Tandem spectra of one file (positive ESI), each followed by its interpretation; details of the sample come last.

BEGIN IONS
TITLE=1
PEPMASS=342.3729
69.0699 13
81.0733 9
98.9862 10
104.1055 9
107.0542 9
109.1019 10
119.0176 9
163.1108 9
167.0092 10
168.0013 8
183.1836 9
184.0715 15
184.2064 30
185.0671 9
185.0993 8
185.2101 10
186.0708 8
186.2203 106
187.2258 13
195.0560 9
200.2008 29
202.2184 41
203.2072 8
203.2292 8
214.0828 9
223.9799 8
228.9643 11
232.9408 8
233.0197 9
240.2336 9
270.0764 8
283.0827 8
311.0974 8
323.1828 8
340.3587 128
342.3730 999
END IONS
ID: Ion formula probably C22H48NO+. A better scan would help confirm this. tR 329 s.

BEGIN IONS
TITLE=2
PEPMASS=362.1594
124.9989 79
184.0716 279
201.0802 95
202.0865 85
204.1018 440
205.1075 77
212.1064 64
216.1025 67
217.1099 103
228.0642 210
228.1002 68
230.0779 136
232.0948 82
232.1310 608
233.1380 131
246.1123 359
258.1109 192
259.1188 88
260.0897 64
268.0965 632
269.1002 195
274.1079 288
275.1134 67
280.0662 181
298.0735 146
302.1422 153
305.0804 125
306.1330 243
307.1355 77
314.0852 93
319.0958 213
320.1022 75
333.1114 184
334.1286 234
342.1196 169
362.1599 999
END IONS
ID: Losses from the precursor: C2H4 to 334.1286, C6H10O4 to 216.1025. No confident formula. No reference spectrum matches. tR 331 s.

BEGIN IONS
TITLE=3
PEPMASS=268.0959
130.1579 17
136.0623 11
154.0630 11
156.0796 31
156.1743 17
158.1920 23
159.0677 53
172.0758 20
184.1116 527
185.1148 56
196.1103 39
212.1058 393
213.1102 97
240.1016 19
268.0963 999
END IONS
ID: The ion is C16H14NO3+. A better scan would help confirm this. tR 334 s.

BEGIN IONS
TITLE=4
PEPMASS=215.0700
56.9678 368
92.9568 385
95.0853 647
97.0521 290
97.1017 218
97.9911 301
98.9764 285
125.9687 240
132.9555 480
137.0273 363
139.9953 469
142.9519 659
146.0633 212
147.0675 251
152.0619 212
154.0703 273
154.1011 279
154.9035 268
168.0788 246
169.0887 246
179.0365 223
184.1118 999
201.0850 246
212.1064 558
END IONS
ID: No confident formula. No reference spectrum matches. tR 340 s.

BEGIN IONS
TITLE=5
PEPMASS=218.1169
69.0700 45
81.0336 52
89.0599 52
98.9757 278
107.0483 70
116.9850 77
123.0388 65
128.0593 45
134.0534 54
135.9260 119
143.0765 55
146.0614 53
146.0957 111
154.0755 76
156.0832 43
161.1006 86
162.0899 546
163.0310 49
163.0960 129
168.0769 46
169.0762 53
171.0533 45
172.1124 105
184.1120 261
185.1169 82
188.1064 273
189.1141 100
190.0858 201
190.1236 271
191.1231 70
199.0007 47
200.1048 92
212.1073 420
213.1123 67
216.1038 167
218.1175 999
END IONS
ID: Ion formula probably C13H16NO2+. tR 340 s.

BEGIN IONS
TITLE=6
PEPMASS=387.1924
83.0494 48 C5H7O+
86.0973 21
91.0565 22
98.9850 32
101.0599 42 C5H9O2+
163.1097 22
175.0151 999 C6H8O4P+
176.0187 83
184.0720 153
227.0485 70
231.0779 164 C10H16O4P+
275.0667 144 C11H16O6P+
276.0673 22
331.1303 556 C15H24O6P+
332.1327 67
387.1919 51 C19H32O6P+ (precursor)
END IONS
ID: Ion formula probably C19H32O6P+. Confidence 0.66. tR 343 s.
Structure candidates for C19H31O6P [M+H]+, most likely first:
  CC(C)(C)c1ccc(OP2(=O)OCC(CO)(CO)CO2)c(C(C)(C)C)c1 (in silico) (0.18)
  not listed (0.82)

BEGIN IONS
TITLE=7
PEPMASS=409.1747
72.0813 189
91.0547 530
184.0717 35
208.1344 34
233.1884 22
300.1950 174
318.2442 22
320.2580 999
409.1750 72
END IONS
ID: Ion formula probably C21H26N2NaO5+. Another ion of the same compound would help confirm this. Some main peaks are unassigned, so the spectrum may be mixed. tR 344 s.

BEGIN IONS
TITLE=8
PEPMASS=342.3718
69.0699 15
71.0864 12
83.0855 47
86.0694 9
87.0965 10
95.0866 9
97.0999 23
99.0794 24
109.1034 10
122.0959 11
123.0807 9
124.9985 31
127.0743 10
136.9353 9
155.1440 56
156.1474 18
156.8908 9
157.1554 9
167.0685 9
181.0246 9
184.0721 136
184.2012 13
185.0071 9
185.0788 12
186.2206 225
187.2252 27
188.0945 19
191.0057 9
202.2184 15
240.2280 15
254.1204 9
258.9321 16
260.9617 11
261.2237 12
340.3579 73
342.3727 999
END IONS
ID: Small ions: 83.0855 C6H11+, 71.0864 C5H11+, 69.0699 C5H9+. No confident formula. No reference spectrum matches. tR 353 s.

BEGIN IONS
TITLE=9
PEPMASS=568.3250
86.0968 59 C5H12N+
104.1066 135 C5H14NO+
132.0635 20
166.0611 43
168.0442 30
184.0725 999
185.0750 107
210.0904 58 C14H12NO+
211.0894 25
222.0884 40 C8H17NO4P+
238.0864 26
239.0922 94 C12H15O5+
256.0935 90 C8H19NO6P+
281.1057 28
282.1135 30
299.1152 66
300.1184 24
312.1233 190 C18H18NO4+
313.1281 43
313.2724 26
326.1354 61 C12H25NO7P+
368.1864 48
412.2096 64 C17H35NO8P+
423.2387 193 C23H35O7+
424.2481 31
478.3386 25
489.1087 24
END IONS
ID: A weak lead: PC 18:1;O2, C26H50NO10P, [M+H]+. Confidence 0.58. tR 354 s.

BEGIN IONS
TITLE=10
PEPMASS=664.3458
106.0658 69 C7H8N+
121.1007 55 C9H13+
122.0600 192 C7H8NO+
129.0563 56
133.1027 58
134.0618 103
136.0627 46
140.0720 174
152.0704 392 C8H10NO2+
173.1312 53
184.0734 199
188.0921 633 C8H14NO4+
189.0951 69
206.1041 177
210.0748 50
220.0382 136
227.1301 48
269.2277 48 C20H29+
294.0728 74 C10H17NO7P+
361.2749 999 C23H37O3+
362.2787 241
457.2307 45
488.2433 47 C23H39NO8P+
502.2951 54 C25H45NO7P+
562.2899 223 C27H47O10P+•
580.3044 717 C30H47NO8P+
581.3081 219
582.3129 48
592.3083 86
610.3212 91
611.3059 70
628.3240 189 C31H51NO10P+
629.3453 56
646.3380 77 C31H53NO11P+
662.3292 45
664.3464 87 C31H55NO12P+ (precursor)
END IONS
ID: Likely formula C31H54NO12P ([M+H]+, ion C31H55NO12P+). Confidence 0.80. tR 365 s.
Structure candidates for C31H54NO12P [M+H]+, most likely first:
  CCCCCC=CCC=CCC=CCC=CCCCC(=O)OC(CO)COP(=O)(O)OCCNCC1(O)OCC(O)C(O)C1O (in silico) (0.13)
  CCCCCC=CCC=CCC=CCC=CCCCC(=O)OCC(O)COP(=O)(O)OCCNCC1(O)OCC(O)C(O)C1O (in silico) (0.06)
  not listed (0.81)

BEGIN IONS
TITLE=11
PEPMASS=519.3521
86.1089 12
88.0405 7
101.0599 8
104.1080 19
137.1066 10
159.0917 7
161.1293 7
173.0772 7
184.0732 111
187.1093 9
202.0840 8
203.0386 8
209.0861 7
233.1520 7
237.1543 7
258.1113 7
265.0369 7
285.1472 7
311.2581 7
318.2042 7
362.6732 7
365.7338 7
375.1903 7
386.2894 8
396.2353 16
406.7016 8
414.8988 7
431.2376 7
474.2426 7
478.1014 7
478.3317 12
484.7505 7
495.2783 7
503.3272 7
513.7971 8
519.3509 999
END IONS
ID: Small ions: 159.0917 C10H11N2+, 137.1066 C8H13N2+, 101.0599 C5H9O2+. No confident formula. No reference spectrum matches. tR 366 s.

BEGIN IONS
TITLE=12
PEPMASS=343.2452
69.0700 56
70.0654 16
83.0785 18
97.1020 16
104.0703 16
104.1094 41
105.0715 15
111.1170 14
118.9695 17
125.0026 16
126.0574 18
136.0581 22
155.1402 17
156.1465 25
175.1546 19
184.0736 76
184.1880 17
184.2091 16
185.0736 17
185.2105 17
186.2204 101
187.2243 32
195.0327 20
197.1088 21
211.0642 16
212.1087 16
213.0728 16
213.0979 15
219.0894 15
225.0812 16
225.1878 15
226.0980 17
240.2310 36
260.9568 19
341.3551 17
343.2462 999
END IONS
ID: Small ions: 111.1170 C8H15+, 104.0703 C4H10NO2+, 97.1020 C7H13+, 70.0654 C4H8N+, 69.0700 C5H9+. Commonly read as 70.0654 (proline immonium), though other structures fit. No confident formula. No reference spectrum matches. tR 368 s.

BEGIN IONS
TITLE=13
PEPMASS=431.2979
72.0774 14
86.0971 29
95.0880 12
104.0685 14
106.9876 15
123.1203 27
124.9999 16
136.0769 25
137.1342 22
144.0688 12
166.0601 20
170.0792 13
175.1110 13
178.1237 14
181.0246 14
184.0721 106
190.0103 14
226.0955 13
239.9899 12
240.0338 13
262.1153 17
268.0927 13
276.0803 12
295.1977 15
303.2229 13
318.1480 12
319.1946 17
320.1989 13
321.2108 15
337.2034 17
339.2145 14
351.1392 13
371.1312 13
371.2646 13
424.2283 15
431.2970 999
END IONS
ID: Small ions: 86.0971 C5H12N+. No confident formula. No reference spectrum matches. tR 368 s.

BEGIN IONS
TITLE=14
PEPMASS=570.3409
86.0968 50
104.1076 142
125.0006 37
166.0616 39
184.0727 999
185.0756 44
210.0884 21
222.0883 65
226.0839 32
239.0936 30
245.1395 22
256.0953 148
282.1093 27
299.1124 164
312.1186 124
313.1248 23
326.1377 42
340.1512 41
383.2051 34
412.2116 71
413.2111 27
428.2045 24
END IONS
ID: Small ions: 104.1076 C5H14NO+, 86.0968 C5H12N+. No confident formula. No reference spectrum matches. tR 371 s.

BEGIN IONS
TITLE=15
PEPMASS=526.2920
79.0553 116
91.0546 216 C7H7+
105.0687 143
109.1003 192 C8H13+
117.0687 129
119.0851 95 C9H11+
121.1018 140 C9H13+
124.9998 72 C2H6O4P+
131.0842 237
143.0869 114
145.1027 161
147.0795 74
147.1232 73
155.0099 111 C3H8O5P+
156.0667 87
159.1162 90 C12H15+
161.1341 87
171.1012 112 C9H15O3+
173.0216 96 C3H10O6P+
184.0729 693
185.1312 74
194.9988 90
197.0556 77
199.1743 96
216.0636 124 C5H15NO6P+
229.1424 73 C12H21O4+
309.1103 75 C12H22O7P+
311.2375 116 C22H31O+
354.2798 241 C24H36NO+
361.2758 73
385.2731 999 C25H37O3+
386.2778 206
481.2319 402
482.2383 255
508.2753 108
526.2873 77 C27H45NO7P+ (precursor)
END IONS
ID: Ion formula probably C27H45NO7P+. Confidence 0.78. tR 376 s.

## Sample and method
MS platform: impact
Preparation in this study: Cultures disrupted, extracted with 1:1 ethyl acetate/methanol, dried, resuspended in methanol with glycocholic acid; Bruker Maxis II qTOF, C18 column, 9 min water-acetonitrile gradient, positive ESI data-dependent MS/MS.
Medium: Soothill artificial sputum medium
Setting: static 24-well plate, 37 C
Run type: medium control
Time: 72 h
Project: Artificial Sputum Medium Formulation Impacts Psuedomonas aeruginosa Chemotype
